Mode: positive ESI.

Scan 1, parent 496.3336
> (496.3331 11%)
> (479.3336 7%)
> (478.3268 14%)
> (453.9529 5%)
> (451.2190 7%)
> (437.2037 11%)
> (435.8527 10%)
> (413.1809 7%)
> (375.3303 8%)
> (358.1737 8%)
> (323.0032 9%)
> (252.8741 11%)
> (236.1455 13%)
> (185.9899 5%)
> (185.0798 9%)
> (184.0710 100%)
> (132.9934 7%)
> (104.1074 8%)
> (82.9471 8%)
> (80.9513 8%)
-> Ion formula C24H51NO7P+; adduct and structure open. This scan alone may not settle the call. (p = 0.96). tR 4.3 min.
Fragment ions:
  104.1074 C5H14NO+
  184.0710 C5H15NO4P+
  185.0798 C9H13O4+
  478.3268 C24H49NO6P+ (loss of H2O)
  496.3331 precursor

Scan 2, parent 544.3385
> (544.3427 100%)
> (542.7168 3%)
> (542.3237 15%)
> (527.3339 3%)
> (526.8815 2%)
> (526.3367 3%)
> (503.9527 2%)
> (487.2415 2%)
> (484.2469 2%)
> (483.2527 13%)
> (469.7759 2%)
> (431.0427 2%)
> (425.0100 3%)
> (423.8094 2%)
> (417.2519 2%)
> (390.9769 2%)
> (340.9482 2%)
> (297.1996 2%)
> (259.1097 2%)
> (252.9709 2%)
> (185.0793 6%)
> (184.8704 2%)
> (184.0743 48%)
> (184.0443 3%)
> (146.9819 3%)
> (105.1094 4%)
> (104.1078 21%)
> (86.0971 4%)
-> Tentatively the lipid LPC 20:4 (C28H50NO7P, [M+H]+). (p = 0.68). tR 4.3 min.
Fragment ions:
  86.0971 C5H12N+
  104.1078 C5H14NO+
  146.9819 C4H4O4P+
  417.2519 C25H38O3P+
  544.3427 precursor

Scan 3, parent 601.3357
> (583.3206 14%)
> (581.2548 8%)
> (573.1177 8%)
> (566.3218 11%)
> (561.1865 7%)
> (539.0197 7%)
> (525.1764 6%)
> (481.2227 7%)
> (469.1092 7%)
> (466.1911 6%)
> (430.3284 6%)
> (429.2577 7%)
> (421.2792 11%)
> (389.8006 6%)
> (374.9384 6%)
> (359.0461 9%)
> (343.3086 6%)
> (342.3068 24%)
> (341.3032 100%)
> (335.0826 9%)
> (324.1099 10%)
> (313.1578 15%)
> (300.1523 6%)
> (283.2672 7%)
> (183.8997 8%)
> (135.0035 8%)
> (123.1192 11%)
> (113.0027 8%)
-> Tentatively the lipid LPI 18:0 (C27H53O12P, [M+H]+). (p = 0.60). tR 4.8 min.
Fragment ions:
  341.3032 C21H41O3+
  421.2792 C21H41O8+
  429.2577 C19H42O8P+
  583.3206 C27H52O11P+ (loss of H2O)

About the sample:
Source: Homo sapiens
MS platform: maXis
Project: DrugMetabolism
